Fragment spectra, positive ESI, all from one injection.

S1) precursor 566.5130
56.0497	10	C3H6N+
60.0445	12	C2H6NO+
69.0698	14	C5H9+
81.0698	12	C6H9+
95.0854	11	C7H11+
96.0806	10	C6H10N+
105.0696	9	C8H9+
119.0855	8	C9H11+
133.1011	12	C10H13+
147.1167	9	C11H15+
259.2416	28	C19H31+
272.2575	12	C16H34NO2+
276.2681	100	C19H34N+
277.2747	10
294.2786	9	C19H36NO+
368.3155	8	C22H42NO3+ loss of C13H26O
530.4913	14	C35H64NO2+ loss of 2 H2O
548.5040	17	C35H66NO3+ loss of H2O
Identity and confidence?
Probably Cer 35:2;O3, C35H67NO4, as [M+H]+. Estimated probability 0.76. Elutes at 579 s.

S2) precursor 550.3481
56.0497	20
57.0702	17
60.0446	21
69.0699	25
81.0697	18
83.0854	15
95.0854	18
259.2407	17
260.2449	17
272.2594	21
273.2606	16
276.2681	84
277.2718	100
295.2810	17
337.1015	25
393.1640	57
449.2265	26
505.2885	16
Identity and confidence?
Ion formula probably C27H53NO8P+. This spectrum alone may not be enough to confirm it. Elutes at 579 s.

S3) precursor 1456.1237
105.0694	4
108.0805	4
121.1009	3
133.1011	8	C10H13+
147.1164	5	C11H15+
259.2414	14	C19H31+
272.2578	11	C16H34NO2+
276.2681	100	C19H34N+
277.2725	5
294.2784	4
368.3157	4
530.4924	35
531.4979	4
532.5030	8
548.5023	30
575.5035	3
710.5534	41
1138.8927	4
Identity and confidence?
Ion formula probably C82H155N2O18+. Another ion of the same compound would help confirm this. Estimated probability 0.85. Elutes at 581 s.

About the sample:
Mass spectrometer: Q Exactive
Method: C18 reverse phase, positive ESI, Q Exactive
Run type: blank
Project: Chemical and Genetic Fungal Diversity
